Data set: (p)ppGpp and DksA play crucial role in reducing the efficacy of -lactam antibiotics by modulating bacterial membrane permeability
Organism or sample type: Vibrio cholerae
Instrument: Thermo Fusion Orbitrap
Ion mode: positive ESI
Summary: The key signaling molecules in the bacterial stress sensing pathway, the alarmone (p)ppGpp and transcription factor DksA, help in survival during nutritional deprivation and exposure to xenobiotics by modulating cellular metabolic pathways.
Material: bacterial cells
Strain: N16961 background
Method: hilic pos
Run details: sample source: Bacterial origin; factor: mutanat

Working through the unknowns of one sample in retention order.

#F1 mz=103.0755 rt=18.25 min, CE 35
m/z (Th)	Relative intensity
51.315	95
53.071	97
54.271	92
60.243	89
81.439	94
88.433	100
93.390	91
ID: The ion is C5H11O2+. A better scan would help confirm this. Some main peaks are unassigned, so the spectrum may be mixed.

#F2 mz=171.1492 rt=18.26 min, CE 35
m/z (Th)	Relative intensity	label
55.055	34	C4H7+ (C5H12N2O lost)
69.070	18	C5H9+ (C4H10N2O lost)
72.045	100	C3H6NO+ (C6H13N lost)
89.072	24	C3H9N2O+ (C6H10 lost)
94.930	40
96.900	18
112.896	30
135.006	19
171.150	42	C9H19N2O+ (precursor)
ID: Tentatively 3-Cyclohexyl-1,1-dimethylurea, CN(C)C(=O)NC1CCCCC1 (C9H18N2O, [M+H]+).
Ranked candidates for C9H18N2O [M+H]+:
- 3-Cyclohexyl-1,1-dimethylurea, CN(C)C(=O)NC1CCCCC1: 0.59
- N,N,4,4,6-pentamethyl-5,6-dihydro-1,3-oxazin-2-amine, CC1CC(C)(C)N=C(N(C)C)O1: 0.05
- other: 0.36

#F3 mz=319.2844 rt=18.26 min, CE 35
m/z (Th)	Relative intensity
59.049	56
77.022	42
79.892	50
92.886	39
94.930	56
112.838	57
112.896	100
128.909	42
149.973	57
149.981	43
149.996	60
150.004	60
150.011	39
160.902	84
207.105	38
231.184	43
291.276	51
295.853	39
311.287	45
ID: Best ion formula, uncertain: C18H39O4+. This ion alone may not settle the call. Some main peaks are unassigned, so the spectrum may be mixed.

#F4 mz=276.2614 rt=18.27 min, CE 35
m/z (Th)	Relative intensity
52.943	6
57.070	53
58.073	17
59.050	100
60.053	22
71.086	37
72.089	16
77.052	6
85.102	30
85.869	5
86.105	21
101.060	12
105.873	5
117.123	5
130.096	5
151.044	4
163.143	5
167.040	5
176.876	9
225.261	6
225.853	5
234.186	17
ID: Likely formula C16H34O3 ([M+H]+, ion C16H35O3+). The selected precursor is its M+1 isotope peak.

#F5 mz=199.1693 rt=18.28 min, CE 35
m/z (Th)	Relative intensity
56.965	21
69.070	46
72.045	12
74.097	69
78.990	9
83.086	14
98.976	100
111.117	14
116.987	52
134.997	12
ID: Best ion formula, uncertain: C12H23O2+. Some main peaks are unassigned, so the spectrum may be mixed.

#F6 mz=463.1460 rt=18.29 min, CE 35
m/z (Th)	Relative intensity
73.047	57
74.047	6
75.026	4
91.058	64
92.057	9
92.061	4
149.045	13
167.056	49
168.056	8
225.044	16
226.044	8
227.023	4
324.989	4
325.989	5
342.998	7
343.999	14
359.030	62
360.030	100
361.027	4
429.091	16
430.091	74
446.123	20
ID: Reads as siloxane background ion.

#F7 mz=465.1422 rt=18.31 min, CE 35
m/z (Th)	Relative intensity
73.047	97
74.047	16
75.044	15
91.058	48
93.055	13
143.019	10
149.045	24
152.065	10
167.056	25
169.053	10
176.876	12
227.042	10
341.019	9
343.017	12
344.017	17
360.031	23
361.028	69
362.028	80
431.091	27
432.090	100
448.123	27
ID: Reads as metal adduct ion.

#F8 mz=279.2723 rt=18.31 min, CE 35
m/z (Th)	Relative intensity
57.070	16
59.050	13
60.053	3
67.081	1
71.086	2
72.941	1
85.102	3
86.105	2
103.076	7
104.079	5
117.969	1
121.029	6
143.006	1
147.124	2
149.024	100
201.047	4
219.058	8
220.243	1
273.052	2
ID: The ion is C15H36NO3+. The selected precursor is its M+1 isotope peak. The spectrum may be mixed.

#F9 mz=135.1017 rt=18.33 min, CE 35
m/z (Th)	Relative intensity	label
56.274	23
59.049	100	C3H7O+ (C3H8O2 lost)
79.183	23
103.422	23
118.539	21
ID: Likely formula C6H14O3 ([M+H]+, ion C6H15O3+). A better scan would help confirm this.
Ranked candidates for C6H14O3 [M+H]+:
- 1,2,6-Hexanetriol, OCCCCC(O)CO: 0.31
- Diglyme, COCCOCCOC: 0.08
- poly(propylene glycol) macromolecule, CC(O)COC(C)CO: 0.07
- other: 0.54

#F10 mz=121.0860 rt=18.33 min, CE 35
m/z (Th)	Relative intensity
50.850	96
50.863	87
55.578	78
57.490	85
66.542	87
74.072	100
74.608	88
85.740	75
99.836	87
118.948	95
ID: The ion is C5H13O3+. A better scan would help confirm this. Some main peaks are unassigned, so the spectrum may be mixed.

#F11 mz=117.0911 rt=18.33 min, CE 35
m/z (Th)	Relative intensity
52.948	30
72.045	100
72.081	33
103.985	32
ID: Likely formula C6H12O2 ([M+H]+, ion C6H13O2+). Some main peaks are unassigned, so the spectrum may be mixed.

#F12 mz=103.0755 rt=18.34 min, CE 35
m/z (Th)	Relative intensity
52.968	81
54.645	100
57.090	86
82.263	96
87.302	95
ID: Best ion formula, uncertain: C5H11O2+. A better scan would help confirm this. Some main peaks are unassigned, so the spectrum may be mixed.

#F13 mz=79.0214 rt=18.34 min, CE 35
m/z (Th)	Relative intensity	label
52.982	12
55.671	12
58.912	13
61.011	23	C2H5S+ (H2O lost)
63.998	100
64.369	16
64.794	12
79.022	90	C2H7OS+ (precursor)
ID: The ion is C2H7OS+.
Ranked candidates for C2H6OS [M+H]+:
- Dimethyl sulfoxide, C[S+](C)[O-]: 0.20
- 2-Mercaptoethanol, OCCS: 0.05
- 1-sulfanylethanol, CC(O)S: 0.03
- other: 0.72

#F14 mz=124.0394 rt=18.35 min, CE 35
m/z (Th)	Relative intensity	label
53.463	10
62.856	12
80.050	48	C5H6N+ (CO2 lost)
96.045	26	C5H6NO+ (CO lost)
124.040	100	C6H6NO2+ (precursor)
ID: Tentatively nicotinic acid, O=C(O)c1cccnc1 (C6H5NO2, [M+H]+). Class: Pyridines and derivatives.
Ranked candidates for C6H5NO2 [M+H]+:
- nicotinic acid, O=C(O)c1cccnc1: 0.54
- Isonicotinic acid, O=C(O)c1ccncc1: 0.10
- other: 0.36

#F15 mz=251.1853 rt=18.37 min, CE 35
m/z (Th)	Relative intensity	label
57.034	15	C3H5O+ (C9H22O4 lost)
59.050	100	C3H7O+ (C9H20O4 lost)
70.095	5
115.853	5
117.091	10	C6H13O2+ (C6H14O3 lost)
176.876	16
ID: Tentatively Tetrapropylene glycol, CC(O)COC(C)COC(C)COC(C)CO (C12H26O5, [M+H]+). Class: Organooxygen compounds.
Ranked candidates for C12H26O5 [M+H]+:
- Tetrapropylene glycol, CC(O)COC(C)COC(C)COC(C)CO: 0.53
- CC(O)COC(C)COCC(C)OCC(C)O: 0.06
- 1-[2-[2-(2-hydroxypropoxy)propoxy]propoxy]propan-2-ol, CC(O)COCC(C)OCC(C)OCC(C)O: 0.05
- CC(O)COCC(C)OC(C)COCC(C)O: 0.05
- 3-[3-[3-(3-hydroxypropoxy)propoxy]propoxy]propan-1-ol, OCCCOCCCOCCCOCCCO: 0.05
- other: 0.26

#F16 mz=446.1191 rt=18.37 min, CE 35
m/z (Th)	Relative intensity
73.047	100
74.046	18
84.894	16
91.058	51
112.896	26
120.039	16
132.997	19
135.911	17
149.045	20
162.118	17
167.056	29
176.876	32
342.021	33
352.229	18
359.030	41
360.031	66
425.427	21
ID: Reads as siloxane background ion.

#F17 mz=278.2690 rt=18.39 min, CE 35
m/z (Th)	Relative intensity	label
56.945	2
57.070	35	C4H9+
59.050	100	C3H7O+
71.086	27	C5H11+
85.102	27	C6H13+ (C9H23NO3 lost)
95.997	2
103.076	73	C5H11O2+ (C10H25NO lost)
121.086	13	C5H13O3+ (C10H23N lost)
132.141	1
149.024	11
166.195	2
187.226	1
207.839	2
216.905	2
219.058	3
232.900	2
233.807	2
ID: Tentatively 1-[2-(2-methoxyethoxy)ethoxy]decane, CCCCCCCCCCOCCOCCOC or a related isomer (C15H32O3, [M+NH4]+). Class: Organooxygen compounds.
Ranked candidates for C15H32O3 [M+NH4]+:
- 1-[2-(2-methoxyethoxy)ethoxy]decane, CCCCCCCCCCOCCOCCOC: 0.52
- 2-(1-decoxypropan-2-yloxy)ethanol, CCCCCCCCCCOCC(C)OCCO: 0.04
- other: 0.44

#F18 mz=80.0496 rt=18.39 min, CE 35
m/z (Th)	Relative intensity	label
53.039	11	C4H5+ (HCN lost)
58.481	2
63.998	2
72.499	2
80.050	100	C5H6N+ (precursor)
ID: The ion is C5H6N+. Possibly formed in the source.

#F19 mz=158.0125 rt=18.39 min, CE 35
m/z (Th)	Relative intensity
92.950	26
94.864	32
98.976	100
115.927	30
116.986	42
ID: Reads as inorganic or metal-containing ion.

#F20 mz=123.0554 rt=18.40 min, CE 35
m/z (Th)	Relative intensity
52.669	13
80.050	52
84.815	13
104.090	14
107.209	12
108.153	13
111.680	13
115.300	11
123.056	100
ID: The ion is C6H7N2O+. A better scan would help confirm this.

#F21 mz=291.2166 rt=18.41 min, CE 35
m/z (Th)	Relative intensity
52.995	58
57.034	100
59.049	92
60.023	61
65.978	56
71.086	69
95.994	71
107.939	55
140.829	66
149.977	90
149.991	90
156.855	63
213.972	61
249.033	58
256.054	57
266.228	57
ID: Best ion formula, uncertain: C15H31O5+. A better scan would help confirm this. Some main peaks are unassigned, so the spectrum may be mixed.

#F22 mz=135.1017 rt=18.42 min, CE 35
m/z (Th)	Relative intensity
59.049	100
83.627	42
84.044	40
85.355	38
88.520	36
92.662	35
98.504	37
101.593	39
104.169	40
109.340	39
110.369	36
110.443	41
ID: The ion is C6H15O3+. A better scan would help confirm this. Some main peaks are unassigned, so the spectrum may be mixed.
